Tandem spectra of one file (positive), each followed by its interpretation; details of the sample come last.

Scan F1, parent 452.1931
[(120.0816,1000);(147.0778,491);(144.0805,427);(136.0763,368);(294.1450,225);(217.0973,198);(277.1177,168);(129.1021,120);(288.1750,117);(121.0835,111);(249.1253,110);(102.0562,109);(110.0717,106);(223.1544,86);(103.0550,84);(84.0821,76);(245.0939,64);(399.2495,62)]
By mass alone: 144.0805 C10H10N+, 103.0550 C8H7+, 102.0562 C4H8NO2+. No formula scored well. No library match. Retention time: 71 s.

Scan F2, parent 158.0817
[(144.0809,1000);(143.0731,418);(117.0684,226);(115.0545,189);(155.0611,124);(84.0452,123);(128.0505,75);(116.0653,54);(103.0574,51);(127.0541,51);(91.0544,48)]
Ion formula probably C7H12NO3+. This scan alone may not settle the call. Some main peaks are unassigned, so the spectrum may be mixed. Retention time: 73 s.

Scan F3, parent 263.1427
[(86.0976,1000) C5H12N+;(133.0319,288) C5H9O2S+;(150.0586,232) C5H12NO2S+;(104.0540,196) C4H10NS+;(136.0774,155);(169.1346,74) C9H17N2O+ loss of C2H6O2S;(102.0556,65) C4H8NO2+;(110.0719,63);(162.0934,58);(105.0344,56) C7H5O+;(119.0497,55) C8H7O+;(130.0498,53) C5H8NO3+;(120.0805,49);(124.1120,46) C8H14N+;(84.0811,45) C5H10N+;(91.0558,45);(129.1015,41)]
Ion formula probably C11H23N2O3S+. The call may need more than this one scan. Retention time: 75 s.
Ranked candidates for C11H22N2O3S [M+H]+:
- 0.09 Leu-met, CSCCC(NC(=O)C(N)CC(C)C)C(=O)O
- 0.03 H-Ile-Met-OH, CCC(C)C(N)C(=O)NC(CCSC)C(=O)O
- 0.88 not listed

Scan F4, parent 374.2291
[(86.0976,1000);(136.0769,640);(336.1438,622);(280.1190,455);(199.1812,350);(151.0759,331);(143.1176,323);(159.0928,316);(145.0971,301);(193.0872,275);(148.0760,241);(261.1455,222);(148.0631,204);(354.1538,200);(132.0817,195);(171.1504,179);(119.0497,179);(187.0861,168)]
Precursor loses C8H13NO5 to 171.1504. By mass alone: 171.1504 C9H19N2O+, 145.0971 C6H13N2O2+, 132.0817 C9H10N+, 86.0976 C5H12N+. Often a marker: 86.0976 (leucine or isoleucine immonium); isomers are possible. No formula scored well. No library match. Retention time: 76 s.

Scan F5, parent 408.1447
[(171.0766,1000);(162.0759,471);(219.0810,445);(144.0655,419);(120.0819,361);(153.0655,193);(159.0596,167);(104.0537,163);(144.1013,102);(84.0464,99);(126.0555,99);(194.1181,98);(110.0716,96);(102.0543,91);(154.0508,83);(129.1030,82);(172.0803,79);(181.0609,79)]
By mass alone: 171.0766 C7H11N2O3+, 154.0508 C7H8NO3+, 144.0655 C6H10NO3+. Ranked ion formulas (unconfirmed): C15H26N3O8S+ (score 0.22, explains 86%). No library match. Retention time: 78 s.

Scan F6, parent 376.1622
[(159.0920,1000) C10H11N2+;(169.0765,554) C11H9N2+;(130.0654,459) C9H8N+;(245.0923,342) C13H13N2O3+;(144.0794,268);(239.0822,256) C14H11N2O2+;(256.1089,251) C14H14N3O2+;(273.1348,241) C14H17N4O2+;(199.0865,197) C12H11N2O+;(132.0805,188) C9H10N+;(171.0925,163) C11H11N2+;(158.0838,146) C10H10N2+•;(142.0618,137) C5H8N3O2+;(211.0873,133) C13H11N2O+;(170.0612,132) C11H8NO+;(136.0757,117);(86.0970,115) C5H12N+;(160.0952,110)]
[M+H]+ of C17H21N5O5; probably NC(=O)CC(N)C(=O)NC(Cc1c[nH]c2ccccc12)C(=O)NCC(=O)O or a near isomer. Retention time: 78 s.
Ranked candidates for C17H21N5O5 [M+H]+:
- 0.73 NC(=O)CC(N)C(=O)NC(Cc1c[nH]c2ccccc12)C(=O)NCC(=O)O
- 0.27 not listed

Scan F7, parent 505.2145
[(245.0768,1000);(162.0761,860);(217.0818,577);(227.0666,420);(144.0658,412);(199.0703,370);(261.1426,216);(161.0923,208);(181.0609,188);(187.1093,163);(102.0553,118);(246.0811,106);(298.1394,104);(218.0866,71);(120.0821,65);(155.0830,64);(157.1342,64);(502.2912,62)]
By mass alone: 161.0923 C6H13N2O3+, 144.0658 C6H10NO3+, 102.0553 C4H8NO2+. No formula scored well. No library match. Retention time: 79 s.

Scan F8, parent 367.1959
[(367.1952,1000) C15H28N4NaO5+ precursor;(136.0758,926);(120.0824,189);(237.1236,134) C12H17N2O3+;(86.0977,108) C5H12N+;(183.0761,77) C8H11N2O3+;(137.0795,74);(192.1041,61);(119.0497,59) C8H7O+;(110.0683,59) C3H9N3Na+;(166.0476,54) C6H9NNaO3+;(129.1023,51);(276.1347,49) C14H18N3O3+ loss of CH10NNaO2;(166.0865,42) C9H12NO2+;(253.1158,41) C10H18N2NaO4+;(350.1711,40) C15H25N3NaO5+ loss of NH3;(84.0823,39);(231.1154,37)]
Ion C15H28N4NaO5+, likely [M+Na]+ of C15H28N4O5; structure open. This ion alone may not settle the call. Retention time: 79 s.

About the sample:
Source given for the study: food metagenome
MS platform: maXis
Sample metadata: setting: solid material, frozen; material: Kiwi_fruit_raw; food category: food_source_plant; method: C18 reverse phase UHPLC, ESI positive, Bruker maXis impact HD; extract: ethanol-water (19:1)
Study: GFOP - Food - Beverage - Data set 1
Keywords: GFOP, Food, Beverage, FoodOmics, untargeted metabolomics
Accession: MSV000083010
